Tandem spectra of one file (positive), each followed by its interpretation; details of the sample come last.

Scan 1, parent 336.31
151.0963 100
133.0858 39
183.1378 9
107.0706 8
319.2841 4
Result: Small ions: 133.0858 C6H13O3+, 107.0706 C4H11O3+. Commonly read as 133.0858 (polyethylene glycol unit), though other structures fit. Formula: undetermined. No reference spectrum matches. RT 5.8 min.

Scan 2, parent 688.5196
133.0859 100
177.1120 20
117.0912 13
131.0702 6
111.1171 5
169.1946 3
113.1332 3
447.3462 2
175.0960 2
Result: Small ions: 133.0859 C6H13O3+, 131.0702 C6H11O3+, 117.0912 C6H13O2+, 111.1171 C8H15+. Commonly read as 133.0859 (polyethylene glycol unit), though other structures fit. Formula: undetermined. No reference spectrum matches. RT 5.7 min.

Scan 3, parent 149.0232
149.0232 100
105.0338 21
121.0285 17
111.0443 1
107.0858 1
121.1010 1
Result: Formula: undetermined. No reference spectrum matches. RT 5.6 min.

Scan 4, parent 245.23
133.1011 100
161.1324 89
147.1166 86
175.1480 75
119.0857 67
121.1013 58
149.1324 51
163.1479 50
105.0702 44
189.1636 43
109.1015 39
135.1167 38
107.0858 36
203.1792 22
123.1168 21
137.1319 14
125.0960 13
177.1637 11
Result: Formula: undetermined. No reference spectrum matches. RT 5.6 min.

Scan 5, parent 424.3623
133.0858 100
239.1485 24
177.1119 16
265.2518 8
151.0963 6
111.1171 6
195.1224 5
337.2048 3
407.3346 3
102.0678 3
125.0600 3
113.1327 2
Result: Small ions: 133.0858 C6H13O3+, 111.1171 C8H15+. Commonly read as 133.0858 (polyethylene glycol unit), though other structures fit. Formula: undetermined. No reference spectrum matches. RT 5.6 min.

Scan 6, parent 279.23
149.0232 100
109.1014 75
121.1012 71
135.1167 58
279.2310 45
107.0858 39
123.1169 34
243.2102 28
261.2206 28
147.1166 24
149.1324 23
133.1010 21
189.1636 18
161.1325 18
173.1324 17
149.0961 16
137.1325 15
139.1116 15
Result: Small ions: 161.1325 C12H17+, 149.1324 C11H17+, 149.0961 C10H13O+, 147.1166 C11H15+, 139.1116 C9H15O+, 137.1325 C10H17+, 135.1167 C10H15+, 133.1010 C10H13+, 123.1169 C9H15+. Formula: undetermined. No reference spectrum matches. RT 5.6 min.

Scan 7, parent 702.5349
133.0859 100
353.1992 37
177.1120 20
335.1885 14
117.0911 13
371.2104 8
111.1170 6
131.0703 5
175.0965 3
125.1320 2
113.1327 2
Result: Small ions: 133.0859 C6H13O3+, 117.0911 C6H13O2+, 111.1170 C8H15+. Commonly read as 133.0859 (polyethylene glycol unit), though other structures fit. Formula: undetermined. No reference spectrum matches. RT 5.8 min.

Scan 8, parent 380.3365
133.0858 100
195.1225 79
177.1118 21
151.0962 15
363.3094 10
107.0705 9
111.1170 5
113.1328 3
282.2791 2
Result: Small ions: 133.0858 C6H13O3+, 111.1170 C8H15+, 107.0705 C4H11O3+. Commonly read as 133.0858 (polyethylene glycol unit), though other structures fit. Formula: undetermined. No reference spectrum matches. RT 5.7 min.

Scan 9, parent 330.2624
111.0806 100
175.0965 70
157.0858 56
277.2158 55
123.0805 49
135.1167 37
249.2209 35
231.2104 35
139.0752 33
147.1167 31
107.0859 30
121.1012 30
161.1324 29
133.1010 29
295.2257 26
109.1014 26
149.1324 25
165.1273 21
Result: Small ions: 157.0858 C8H13O3+, 123.0805 C8H11O+, 111.0806 C7H11O+, 109.1014 C8H13+, 107.0859 C8H11+. Formula: undetermined. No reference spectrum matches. RT 5.6 min.

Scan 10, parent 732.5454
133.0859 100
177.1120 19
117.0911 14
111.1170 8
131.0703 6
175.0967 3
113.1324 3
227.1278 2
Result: Small ions: 133.0859 C6H13O3+, 131.0703 C6H11O3+, 117.0911 C6H13O2+, 111.1170 C8H15+. Commonly read as 133.0859 (polyethylene glycol unit), though other structures fit. Formula: undetermined. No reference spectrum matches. RT 5.6 min.

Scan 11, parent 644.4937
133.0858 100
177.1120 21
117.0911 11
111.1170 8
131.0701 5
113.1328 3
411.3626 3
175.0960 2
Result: Small ions: 133.0858 C6H13O3+, 131.0701 C6H11O3+, 117.0911 C6H13O2+, 111.1170 C8H15+. Commonly read as 133.0858 (polyethylene glycol unit), though other structures fit. Formula: undetermined. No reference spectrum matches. RT 5.7 min.

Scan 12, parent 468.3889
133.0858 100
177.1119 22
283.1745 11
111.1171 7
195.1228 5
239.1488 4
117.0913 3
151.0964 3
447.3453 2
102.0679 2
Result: Small ions: 133.0858 C6H13O3+, 111.1171 C8H15+. Commonly read as 133.0858 (polyethylene glycol unit), though other structures fit. Formula: undetermined. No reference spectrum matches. RT 5.6 min.

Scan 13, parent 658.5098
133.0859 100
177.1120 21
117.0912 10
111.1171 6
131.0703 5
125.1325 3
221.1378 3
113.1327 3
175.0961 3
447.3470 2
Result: Small ions: 133.0859 C6H13O3+, 131.0703 C6H11O3+, 117.0912 C6H13O2+, 111.1171 C8H15+. Commonly read as 133.0859 (polyethylene glycol unit), though other structures fit. Formula: undetermined. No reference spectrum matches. RT 5.8 min.

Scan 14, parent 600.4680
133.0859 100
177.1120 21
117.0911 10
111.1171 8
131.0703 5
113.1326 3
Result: Small ions: 133.0859 C6H13O3+, 117.0911 C6H13O2+, 111.1171 C8H15+. Commonly read as 133.0859 (polyethylene glycol unit), though other structures fit. Formula: undetermined. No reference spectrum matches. RT 5.7 min.

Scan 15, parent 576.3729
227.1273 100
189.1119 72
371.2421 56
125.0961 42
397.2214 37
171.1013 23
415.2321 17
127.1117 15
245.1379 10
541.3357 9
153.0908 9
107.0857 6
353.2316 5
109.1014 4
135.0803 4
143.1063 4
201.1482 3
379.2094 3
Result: Small ions: 171.1013 C9H15O3+, 127.1117 C8H15O+, 125.0961 C8H13O+, 107.0857 C8H11+. Formula: undetermined. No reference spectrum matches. RT 5.8 min.

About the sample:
Organisms in the study include: Homo sapiens, Felis catus
Mass spectrometer: qExactive
Sample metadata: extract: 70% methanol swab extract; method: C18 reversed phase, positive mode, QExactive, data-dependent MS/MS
Study: Fermentation Festival Samples GNPS
